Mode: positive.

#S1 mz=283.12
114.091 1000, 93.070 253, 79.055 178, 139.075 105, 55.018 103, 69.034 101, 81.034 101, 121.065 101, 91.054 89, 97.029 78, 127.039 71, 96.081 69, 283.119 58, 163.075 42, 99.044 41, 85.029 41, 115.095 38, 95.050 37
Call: Small ions: 114.091 C6H12NO+, 93.070 C7H9+, 79.055 C6H7+, 69.034 C4H5O+, 55.018 C3H3O+. It comes off at 1.9 min.

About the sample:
Sample origin: Euphorbiaceae
Instrument: Q-Exactive Plus
Preparation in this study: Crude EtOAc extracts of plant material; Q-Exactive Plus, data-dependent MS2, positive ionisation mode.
Run details: material: plant crude extract; setting: New Caledonia; extract: ethyl acetate; method: Q-Exactive Plus, ddMS2, positive mode
Dataset: New Caledonian Euphorbiaceae part1
